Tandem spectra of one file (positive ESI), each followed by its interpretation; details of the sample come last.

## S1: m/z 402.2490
(85.065,46) C5H9O+
(93.070,21) C7H9+
(95.049,31) C6H7O+
(95.086,22) C7H11+
(99.044,82) C5H7O2+
(107.086,24) C8H11+
(109.065,45) C7H9O+
(111.080,21) C7H11O+
(121.101,27)
(123.080,42)
(125.060,30)
(125.096,17)
(127.075,17)
(135.080,24)
(139.075,22)
(141.091,25) C8H13O2+
(149.096,34)
(151.075,20) C9H11O2+
(153.091,35)
(165.091,54)
(167.107,84)
(183.102,94) C10H15O3+
(185.117,18) C10H17O3+
(189.127,22) C13H17O+
(191.107,27) C12H15O2+
(205.122,21) C13H17O2+
(209.117,52) C12H17O3+
(221.117,19) C13H17O3+
(231.138,26)
(249.149,76)
(251.128,36)
(267.159,100) C15H23O4+
(313.180,19) C20H25O3+
(331.190,51) C20H27O4+
(349.201,82) C20H29O5+
(367.212,44) C20H31O6+
-> Likely formula C20H32O7 ([M+NH4]+, ion C20H36NO7+). Estimated probability 0.85. Eluted at 5.9 min.

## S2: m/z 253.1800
(81.070,24) C6H9+
(85.065,16) C5H9O+
(93.070,26) C7H9+
(95.085,35) C7H11+
(99.044,70) C5H7O2+
(105.070,19) C8H9+
(107.085,46) C8H11+
(109.065,86) C7H9O+
(109.101,18) C8H13+
(119.085,22) C9H11+
(121.101,61)
(123.080,18)
(125.096,54)
(131.085,21) C10H11+
(133.101,21)
(135.080,38)
(137.096,23)
(147.117,25) C11H15+
(153.091,29)
(157.101,29) C12H13+
(159.080,100)
(159.117,34) C12H15+
(167.107,39)
(171.117,21) C13H15+
(173.132,24) C13H17+
(175.112,96) C12H15O+
(175.147,15) C13H19+
(177.091,23)
(189.127,39) C13H17O+
(193.122,22) C12H17O2+
(199.112,41)
(199.148,22) C15H19+
(217.122,62)
(217.158,25)
(235.133,69)
(235.169,29) C15H23O2+
-> Likely formula C15H24O3 ([M+H]+, ion C15H25O3+). Estimated probability 0.89. Eluted at 5.9 min.

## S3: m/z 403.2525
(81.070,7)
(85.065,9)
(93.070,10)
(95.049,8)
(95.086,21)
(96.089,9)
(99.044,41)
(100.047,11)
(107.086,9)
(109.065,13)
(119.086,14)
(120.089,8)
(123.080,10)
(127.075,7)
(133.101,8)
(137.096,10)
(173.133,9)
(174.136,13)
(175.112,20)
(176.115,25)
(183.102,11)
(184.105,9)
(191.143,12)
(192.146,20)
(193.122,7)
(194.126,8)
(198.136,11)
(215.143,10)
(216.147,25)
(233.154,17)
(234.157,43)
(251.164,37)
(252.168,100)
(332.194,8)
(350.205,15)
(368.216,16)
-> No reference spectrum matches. No formula scored well. Mass differences fit H2O + NH3 to 368.216. Fragments with one fitting formula: 173.133 C13H17+, 119.086 C9H11+, 109.065 C7H9O+, 107.086 C8H11+, 99.044 C5H7O2+, 95.086 C7H11+, 95.049 C6H7O+, 93.070 C7H9+, 85.065 C5H9O+, 81.070 C6H9+. Eluted at 6.2 min.

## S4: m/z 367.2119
(81.070,27) C6H9+
(85.065,49) C5H9O+
(93.070,46) C7H9+
(95.049,44) C6H7O+
(95.086,38) C7H11+
(97.065,25) C6H9O+
(99.044,100) C5H7O2+
(105.070,26) C8H9+
(107.086,50) C8H11+
(109.065,71) C7H9O+
(111.080,35) C7H11O+
(119.086,32) C9H11+
(121.101,34)
(123.080,50)
(125.060,37)
(125.096,28)
(127.075,27)
(133.101,32)
(135.080,38)
(137.096,26)
(139.075,31)
(145.101,33)
(149.096,38)
(151.075,34) C9H11O2+
(153.091,29)
(165.091,58)
(167.107,38)
(169.086,25) C9H13O3+
(175.112,27) C12H15O+
(183.102,69) C10H15O3+
(191.107,28) C12H15O2+
(205.122,27) C13H17O2+
(209.117,27) C12H17O3+
(313.180,25) C20H25O3+
(331.191,53) C20H27O4+
(349.201,43) C20H29O5+
-> The ion is C20H31O6+. This scan alone may not settle the call. Estimated probability 0.96. Eluted at 6.8 min.

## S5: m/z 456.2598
(85.065,35) C5H9O+
(93.070,31) C7H9+
(95.049,45) C6H7O+
(95.086,28) C7H11+
(99.044,73) C5H7O2+
(107.086,31) C8H11+
(109.065,49) C7H9O+
(111.081,31) C7H11O+
(119.086,23) C9H11+
(121.101,25)
(123.080,36)
(125.060,38)
(127.075,25)
(133.101,28)
(135.080,28)
(139.076,32)
(141.091,24) C8H13O2+
(149.096,38)
(151.076,38) C9H11O2+
(153.091,40)
(165.091,54)
(167.107,49)
(175.112,24) C12H15O+
(179.107,29) C11H15O2+
(183.102,100) C10H15O3+
(191.107,23) C12H15O2+
(195.102,33) C11H15O3+
(209.117,70) C12H17O3+
(221.117,35) C13H17O3+
(223.132,25) C13H19O3+
(239.128,33) C13H19O4+
(267.159,40) C15H23O4+
(385.238,25)
(403.209,23)
(403.249,48)
(421.221,36)
-> Likely formula C23H34O8 ([M+NH4]+, ion C23H38NO8+). Estimated probability 0.90. Eluted at 7.7 min.

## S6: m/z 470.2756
(85.065,31) C5H9O+
(93.070,30) C7H9+
(95.049,35) C6H7O+
(95.086,30) C7H11+
(99.044,71) C5H7O2+
(107.086,33) C8H11+
(109.065,46) C7H9O+
(111.080,27) C7H11O+
(119.086,23) C9H11+
(121.101,26)
(123.080,38)
(125.060,34)
(125.096,25)
(127.075,23)
(133.101,30)
(135.080,28)
(137.096,24)
(139.075,23)
(149.096,33)
(151.076,27) C9H11O2+
(151.112,27)
(153.091,48)
(165.091,52)
(167.107,48)
(171.102,27) C9H15O3+
(175.112,25) C12H15O+
(183.102,100) C10H15O3+
(195.102,24) C11H15O3+
(205.122,21) C13H17O2+
(209.117,45) C12H17O3+
(235.133,24) C14H19O3+
(253.143,54) C14H21O4+
(267.159,26) C15H23O4+
(417.225,21)
(417.265,27)
(435.232,24)
-> Likely formula C24H36O8 ([M+NH4]+, ion C24H40NO8+). Estimated probability 0.80. Eluted at 7.7 min.

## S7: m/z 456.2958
(85.065,31) C5H9O+
(93.070,33) C7H9+
(95.049,47) C6H7O+
(95.086,29) C7H11+
(99.044,78) C5H7O2+
(107.086,31) C8H11+
(109.065,50) C7H9O+
(111.080,30) C7H11O+
(119.086,24) C9H11+
(121.065,27)
(121.101,27)
(123.080,37)
(125.060,40)
(125.096,24)
(127.075,24)
(133.101,29)
(135.080,30)
(139.075,32)
(149.096,38)
(151.075,34) C9H11O2+
(151.112,27)
(153.091,39)
(165.091,55)
(167.107,49)
(175.112,26) C12H15O+
(179.107,31) C11H15O2+
(183.102,100) C10H15O3+
(191.107,24) C12H15O2+
(195.102,38) C11H15O3+
(209.117,95) C12H17O3+
(221.117,36) C13H17O3+
(239.128,30) C13H19O4+
(267.159,33) C15H23O4+
(385.239,42)
(403.251,98)
(421.262,30)
-> Likely formula C24H38O7 ([M+NH4]+, ion C24H42NO7+). Estimated probability 0.89. Eluted at 7.8 min.

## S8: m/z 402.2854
(81.070,12) C6H9+
(85.065,30) C5H9O+
(93.070,18) C7H9+
(95.086,16) C7H11+
(99.044,37) C5H7O2+
(107.086,20) C8H11+
(109.065,19) C7H9O+
(111.080,21) C7H11O+
(119.086,12) C9H11+
(121.101,15)
(123.080,20)
(125.096,25)
(127.075,12)
(133.101,16)
(135.080,14)
(141.091,12) C8H13O2+
(149.096,17)
(151.112,23)
(153.091,14)
(159.117,17) C12H15+
(167.107,29)
(169.122,22) C10H17O2+
(171.117,12) C13H15+
(177.127,12) C12H17O+
(183.102,15) C10H15O3+
(189.127,20) C13H17O+
(207.138,22) C13H19O2+
(209.153,13) C13H21O2+
(217.159,15) C15H21O+
(235.169,22)
(253.180,35) C15H25O3+
(281.190,12)
(299.200,31) C20H27O2+
(317.211,53) C20H29O3+
(335.222,100) C20H31O4+
(353.232,22) C20H33O5+
-> Likely formula C21H36O6 ([M+NH4]+, ion C21H40NO6+). Estimated probability 0.89. Eluted at 8.2 min.

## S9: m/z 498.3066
(85.065,49) C5H9O+
(93.070,41) C7H9+
(95.049,47) C6H7O+
(95.085,37) C7H11+
(99.044,93) C5H7O2+
(107.086,44) C8H11+
(109.065,70) C7H9O+
(111.080,38) C7H11O+
(119.085,29) C9H11+
(121.065,25)
(121.101,39)
(123.080,48)
(125.060,35)
(125.096,37)
(127.075,33)
(133.101,38)
(135.080,35)
(137.096,25)
(139.075,31)
(141.091,28) C8H13O2+
(145.101,27)
(149.096,51)
(151.075,36) C9H11O2+
(151.112,33)
(153.091,49)
(159.117,26) C12H15+
(165.091,62)
(167.107,81)
(175.112,27) C12H15O+
(179.107,30) C11H15O2+
(183.102,100) C10H15O3+
(205.122,29) C13H17O2+
(209.117,39) C12H17O3+
(249.149,33) C15H21O3+
(265.143,25) C15H21O4+
(267.159,37) C15H23O4+
-> Likely formula C26H40O8 ([M+NH4]+, ion C26H44NO8+). Estimated probability 0.87. Eluted at 8.7 min.

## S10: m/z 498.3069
(85.065,49) C5H9O+
(93.070,42) C7H9+
(95.049,49) C6H7O+
(95.086,47) C7H11+
(97.065,27) C6H9O+
(99.044,78) C5H7O2+
(107.086,44) C8H11+
(109.065,57) C7H9O+
(111.081,43) C7H11O+
(119.086,29) C9H11+
(121.065,26)
(121.101,38)
(123.081,47)
(125.060,37)
(125.096,37)
(127.075,32)
(133.101,35)
(135.080,31)
(137.096,25)
(139.075,32)
(141.091,29) C8H13O2+
(145.101,29)
(149.096,48)
(151.076,30) C9H11O2+
(151.112,36)
(153.091,47)
(165.091,65)
(167.107,71)
(175.112,26) C12H15O+
(179.107,27) C11H15O2+
(183.102,100) C10H15O3+
(205.122,28) C13H17O2+
(209.117,29) C12H17O3+
(223.132,26) C13H19O3+
(267.159,30) C15H23O4+
(431.246,26)
-> Likely formula C26H40O8 ([M+NH4]+, ion C26H44NO8+). Estimated probability 0.88. Eluted at 9.1 min.

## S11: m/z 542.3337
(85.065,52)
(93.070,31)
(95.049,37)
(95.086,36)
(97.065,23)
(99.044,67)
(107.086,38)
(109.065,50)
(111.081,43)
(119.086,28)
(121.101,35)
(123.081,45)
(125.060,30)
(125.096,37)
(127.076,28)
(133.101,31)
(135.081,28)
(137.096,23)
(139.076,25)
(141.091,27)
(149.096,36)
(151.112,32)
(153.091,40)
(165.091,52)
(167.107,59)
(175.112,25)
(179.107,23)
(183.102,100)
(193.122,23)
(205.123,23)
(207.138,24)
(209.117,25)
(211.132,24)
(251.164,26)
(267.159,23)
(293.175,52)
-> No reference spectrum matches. Tentative formulas, best first: C28H48NO9+ 0.41. Fragments with one fitting formula: 141.091 C8H13O2+, 119.086 C9H11+, 111.081 C7H11O+, 109.065 C7H9O+, 107.086 C8H11+, 99.044 C5H7O2+, 97.065 C6H9O+, 95.086 C7H11+, 95.049 C6H7O+, 93.070 C7H9+, 85.065 C5H9O+. Eluted at 9.2 min.

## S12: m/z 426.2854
(81.070,22) C6H9+
(85.065,31) C5H9O+
(93.070,36) C7H9+
(95.049,29) C6H7O+
(95.086,37) C7H11+
(97.065,22) C6H9O+
(99.044,49) C5H7O2+
(99.080,21) C6H11O+
(107.086,40) C8H11+
(109.065,38) C7H9O+
(111.081,31) C7H11O+
(119.086,23) C9H11+
(121.101,33)
(123.080,33)
(125.060,24)
(125.096,31)
(127.075,35)
(133.101,37)
(135.081,29)
(147.117,23) C11H15+
(149.096,38)
(151.112,33)
(153.091,50)
(159.117,22) C12H15+
(163.112,23) C11H15O+
(165.091,43)
(167.107,53)
(171.138,44) C10H19O2+
(173.133,26) C13H17+
(183.102,94) C10H15O3+
(191.143,26) C13H19O+
(195.102,55) C11H15O3+
(209.154,100) C13H21O2+
(223.132,22) C13H19O3+
(373.239,48) C23H33O4+
(391.251,57)
-> Likely formula C23H36O6 ([M+NH4]+, ion C23H40NO6+). Estimated probability 0.90. Eluted at 9.5 min.

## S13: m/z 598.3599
(85.065,34) C5H9O+
(93.070,16) C7H9+
(95.049,17) C6H7O+
(95.086,18) C7H11+
(97.065,10) C6H9O+
(99.044,32) C5H7O2+
(105.070,10) C8H9+
(107.086,18) C8H11+
(109.065,23) C7H9O+
(111.081,16) C7H11O+
(119.086,13) C9H11+
(121.101,25)
(123.080,20)
(125.060,15)
(125.096,16)
(127.075,11)
(133.101,13)
(135.080,13)
(137.096,13)
(139.075,11)
(139.112,13) C9H15O+
(141.091,10) C8H13O2+
(149.096,20)
(151.076,10) C9H11O2+
(151.112,13)
(153.091,18)
(155.107,10) C9H15O2+
(165.091,37)
(167.107,42)
(175.112,11) C12H15O+
(183.102,100) C10H15O3+
(209.117,14) C12H17O3+
(249.148,10) C15H21O3+
(251.164,10) C15H23O3+
(267.159,18) C15H23O4+
(349.201,17)
-> Ion formula probably C26H57NNaO10S+. Another ion of the same compound would help confirm this. Estimated probability 0.66. Eluted at 9.5 min.

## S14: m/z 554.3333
(85.065,53) C5H9O+
(93.070,41) C7H9+
(95.049,43) C6H7O+
(95.086,39) C7H11+
(99.044,76) C5H7O2+
(107.086,49) C8H11+
(109.065,62) C7H9O+
(111.081,42) C7H11O+
(119.086,31) C9H11+
(121.101,37)
(123.081,48)
(125.060,31)
(125.096,43)
(127.075,31)
(133.101,35)
(135.080,32)
(137.096,27)
(139.075,29)
(141.091,27) C8H13O2+
(145.101,28)
(147.117,26) C11H15+
(149.096,46)
(151.076,28) C9H11O2+
(151.112,37)
(153.091,49)
(159.117,33) C12H15+
(165.091,56)
(167.107,71)
(175.112,28) C12H15O+
(179.107,27) C11H15O2+
(183.102,100) C10H15O3+
(205.122,28) C13H17O2+
(209.117,38) C12H17O3+
(251.164,27) C15H23O3+
(267.159,35) C15H23O4+
(337.201,26) C19H29O5+
-> Likely formula C29H44O9 ([M+NH4]+, ion C29H48NO9+). Estimated probability 0.84. Eluted at 9.5 min.

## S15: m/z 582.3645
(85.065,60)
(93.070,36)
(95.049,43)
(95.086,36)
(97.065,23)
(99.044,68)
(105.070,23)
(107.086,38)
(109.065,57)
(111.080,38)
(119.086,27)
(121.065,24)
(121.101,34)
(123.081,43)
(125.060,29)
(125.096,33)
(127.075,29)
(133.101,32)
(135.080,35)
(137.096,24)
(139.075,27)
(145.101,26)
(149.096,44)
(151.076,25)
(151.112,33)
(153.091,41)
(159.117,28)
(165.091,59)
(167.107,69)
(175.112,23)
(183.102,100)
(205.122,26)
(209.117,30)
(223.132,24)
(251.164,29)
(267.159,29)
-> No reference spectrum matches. Tentative formulas, best first: C31H52NO9+ 0.84. Assuming C31H52NO9+: fragments: 267.159 C15H23O4+, 251.164 C15H23O3+, 223.132 C13H19O3+, 209.117 C12H17O3+, 205.122 C13H17O2+, 183.102 C10H15O3+, 175.112 C12H15O+, 159.117 C12H15+, 151.076 C9H11O2+, 119.086 C9H11+, 111.080 C7H11O+, 109.065 C7H9O+, 107.086 C8H11+, 105.070 C8H9+, 99.044 C5H7O2+, 97.065 C6H9O+, 95.086 C7H11+, 95.049 C6H7O+, 93.070 C7H9+, 85.065 C5H9O+. Eluted at 9.6 min.

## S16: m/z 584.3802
(85.065,69) C5H9O+
(93.070,43) C7H9+
(95.049,39) C6H7O+
(95.086,41) C7H11+
(99.044,70) C5H7O2+
(107.086,44) C8H11+
(109.065,59) C7H9O+
(111.081,45) C7H11O+
(121.101,46)
(123.080,49)
(125.060,31)
(125.096,48)
(127.075,34)
(133.101,43)
(135.080,31)
(139.075,28)
(149.096,46)
(151.112,53)
(153.091,41)
(159.117,27) C12H15+
(165.091,51)
(167.107,78)
(169.123,56) C10H17O2+
(175.112,30) C12H15O+
(179.107,26) C11H15O2+
(183.102,93) C10H15O3+
(193.123,27) C12H17O2+
(205.122,27) C13H17O2+
(207.138,29) C13H19O2+
(209.117,56) C12H17O3+
(223.132,26) C13H19O3+
(233.154,29) C15H21O2+
(249.149,30) C15H21O3+
(251.164,87) C15H23O3+
(267.159,100) C15H23O4+
(351.217,40) C20H31O5+
-> Ion formula probably C31H54NO9+. Estimated probability 0.64. Eluted at 9.7 min.

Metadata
Source given for the study: environmental samples
Acquired on: Q Exactive
Study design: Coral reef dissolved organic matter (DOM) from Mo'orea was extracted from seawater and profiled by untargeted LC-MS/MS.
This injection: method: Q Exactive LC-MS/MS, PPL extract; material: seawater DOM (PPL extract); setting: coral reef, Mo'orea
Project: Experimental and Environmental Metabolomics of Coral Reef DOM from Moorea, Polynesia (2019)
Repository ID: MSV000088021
